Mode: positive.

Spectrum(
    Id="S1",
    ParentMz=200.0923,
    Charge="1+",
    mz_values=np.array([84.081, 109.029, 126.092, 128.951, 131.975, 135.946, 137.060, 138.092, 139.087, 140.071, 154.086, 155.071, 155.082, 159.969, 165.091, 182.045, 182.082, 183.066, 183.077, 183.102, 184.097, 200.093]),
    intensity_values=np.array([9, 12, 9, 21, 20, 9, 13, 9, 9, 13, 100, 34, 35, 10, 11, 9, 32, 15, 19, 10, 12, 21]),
    assignment=["C5H10N+ loss of C4H4O4", "C6H5O2+ loss of C3H9NO2", "C7H12NO+ loss of C2H2O3", "", "", "", "C8H9O2+ loss of CH5NO2", "C8H12NO+ loss of CH2O3", "", "C7H10NO2+ loss of C2H4O2", "C8H12NO2+ loss of CH2O2", "C8H11O3+ loss of CH3NO", "", "", "", "", "C9H12NO3+ loss of H2O", "C9H11O4+ loss of NH3", "", "", "", "precursor"]
)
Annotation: Ion formula C9H14NO4+; adduct and structure open. A better scan would help confirm this. (p = 0.93). Eluted at 45 s.

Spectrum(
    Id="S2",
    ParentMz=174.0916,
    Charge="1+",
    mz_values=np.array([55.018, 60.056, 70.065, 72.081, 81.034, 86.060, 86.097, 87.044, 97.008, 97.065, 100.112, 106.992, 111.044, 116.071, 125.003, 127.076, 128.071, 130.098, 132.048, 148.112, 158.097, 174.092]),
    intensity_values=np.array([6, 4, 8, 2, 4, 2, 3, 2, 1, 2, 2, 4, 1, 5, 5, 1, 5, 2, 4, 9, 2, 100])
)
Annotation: Best ion formula, uncertain: C11H12NO+. A better scan would help confirm this. Eluted at 47 s.

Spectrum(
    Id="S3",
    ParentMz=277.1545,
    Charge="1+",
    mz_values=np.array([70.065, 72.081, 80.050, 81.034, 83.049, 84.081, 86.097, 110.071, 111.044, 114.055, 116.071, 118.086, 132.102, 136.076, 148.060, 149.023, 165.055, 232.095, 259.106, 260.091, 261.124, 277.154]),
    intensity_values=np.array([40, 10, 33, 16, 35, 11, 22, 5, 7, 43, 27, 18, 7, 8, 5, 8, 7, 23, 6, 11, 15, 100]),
    assignment=["C4H8N+", "C4H10N+", "C5H6N+ loss of C10H15NO3", "C5H5O+ loss of C10H16N2O2", "C5H7O+ loss of C10H14N2O2", "C5H10N+ loss of C10H11NO3", "C5H12N+ loss of C10H9NO3", "", "C6H7O2+ loss of C9H14N2O", "C5H8NO2+ loss of C10H13NO", "C5H10NO2+ loss of C10H11NO", "C5H12NO2+ loss of C10H9NO", "C6H14NO2+ loss of C9H7NO", "C8H10NO+ loss of C7H11NO2", "", "C8H5O3+ loss of C7H16N2", "C9H9O3+ loss of C6H12N2", "", "", "", "C14H17N2O3+ loss of CH4", "precursor"]
)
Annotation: Tentatively O=C(O)C1CCCN1C(=O)CCCC[n+]1ccccc1 (C15H21N2O3, [M]+). A better scan would help confirm this. (p = 0.59). Eluted at 47 s.
Ranked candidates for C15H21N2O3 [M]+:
  O=C(O)C1CCCN1C(=O)CCCC[n+]1ccccc1 0.59
  other 0.41

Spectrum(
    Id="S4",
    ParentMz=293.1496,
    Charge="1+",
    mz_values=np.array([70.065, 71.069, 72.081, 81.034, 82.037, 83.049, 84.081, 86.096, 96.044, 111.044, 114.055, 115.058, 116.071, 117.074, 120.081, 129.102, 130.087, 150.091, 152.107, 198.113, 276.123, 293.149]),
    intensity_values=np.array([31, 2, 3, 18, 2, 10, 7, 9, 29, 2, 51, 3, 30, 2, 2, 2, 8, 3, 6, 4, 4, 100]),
    assignment=["C4H8N+", "", "C4H10N+", "C5H5O+", "", "C5H7O+", "C5H10N+", "C5H12N+", "C5H6NO+ loss of C10H15NO3", "", "C5H8NO2+ loss of C10H13NO2", "", "C5H10NO2+ loss of C10H11NO2", "", "C8H10N+ loss of C7H11NO4", "", "C6H12NO2+ loss of C9H9NO2", "C9H12NO+ loss of C6H9NO3", "C9H14NO+ loss of C6H7NO3", "C10H16NO3+ loss of C5H5NO", "C15H18NO4+ loss of NH3", "precursor"]
)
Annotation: Best ion formula, uncertain: C15H21N2O4+. The call may need more than this one scan. (p = 0.66). Eluted at 45 s.

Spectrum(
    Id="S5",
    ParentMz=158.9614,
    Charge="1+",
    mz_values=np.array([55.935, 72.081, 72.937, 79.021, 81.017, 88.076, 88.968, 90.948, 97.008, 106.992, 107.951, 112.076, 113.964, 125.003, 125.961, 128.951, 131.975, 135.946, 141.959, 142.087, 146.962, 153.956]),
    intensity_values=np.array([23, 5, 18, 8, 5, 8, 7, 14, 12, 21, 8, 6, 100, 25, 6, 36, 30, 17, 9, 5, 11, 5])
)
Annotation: Reads as inorganic or metal-containing ion. (p = 0.80). Eluted at 46 s.

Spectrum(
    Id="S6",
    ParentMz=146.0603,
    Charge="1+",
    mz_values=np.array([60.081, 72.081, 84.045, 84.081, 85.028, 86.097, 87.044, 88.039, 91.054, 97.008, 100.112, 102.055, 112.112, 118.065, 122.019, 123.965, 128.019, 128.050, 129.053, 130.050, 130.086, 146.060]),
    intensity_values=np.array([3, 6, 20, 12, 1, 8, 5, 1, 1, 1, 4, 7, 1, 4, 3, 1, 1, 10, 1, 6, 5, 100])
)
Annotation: Ion formula C9H8NO+; adduct and structure open. A better scan would help confirm this. Eluted at 46 s.

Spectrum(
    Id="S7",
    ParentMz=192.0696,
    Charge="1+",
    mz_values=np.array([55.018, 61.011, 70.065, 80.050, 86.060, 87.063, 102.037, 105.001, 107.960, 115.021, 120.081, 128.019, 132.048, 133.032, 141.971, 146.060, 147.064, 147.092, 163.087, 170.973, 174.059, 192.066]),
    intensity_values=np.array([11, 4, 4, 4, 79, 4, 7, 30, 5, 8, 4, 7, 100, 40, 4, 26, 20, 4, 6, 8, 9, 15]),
    assignment=["C3H3O+ loss of C4H11NO2S", "", "C4H8N+ loss of C3H6O3S", "C5H6N+ loss of C2H8O3S", "C4H8NO+ (*CCNC(C)=O)", "", "C4H8NS+ loss of C3H6O3", "C3H5O2S+ loss of C4H9NO", "", "C5H7OS+ loss of C2H7NO2", "", "", "C5H10NOS+ (*CSCCNC(C)=O)", "C5H9O2S+ (*CCSCCC(=O)O)", "", "", "", "", "", "", "C7H12NO2S+ loss of H2O", ""]
)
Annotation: Likely 3-(2-acetamidoethylsulfanyl)propanoic acid, CC(=O)NCCSCCC(=O)O (C7H13NO3S, [M+H]+). (p = 0.71). Eluted at 47 s.
Ranked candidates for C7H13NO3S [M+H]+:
  3-(2-acetamidoethylsulfanyl)propanoic acid, CC(=O)NCCSCCC(=O)O 0.71
  other 0.29

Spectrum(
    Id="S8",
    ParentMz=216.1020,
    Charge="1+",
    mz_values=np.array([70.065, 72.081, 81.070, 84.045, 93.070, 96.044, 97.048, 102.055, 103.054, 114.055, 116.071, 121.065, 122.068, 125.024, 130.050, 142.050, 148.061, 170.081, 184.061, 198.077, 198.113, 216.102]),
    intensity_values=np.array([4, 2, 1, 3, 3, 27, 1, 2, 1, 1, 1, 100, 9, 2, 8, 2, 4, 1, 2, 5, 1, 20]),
    assignment=["", "", "", "", "", "C5H6NO+ loss of C8H8O", "", "", "", "", "", "C8H9O+ loss of C5H5NO", "", "", "", "", "", "", "", "", "", "precursor"]
)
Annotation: Best ion formula, uncertain: C13H14NO2+. (p = 0.62). Eluted at 46 s.
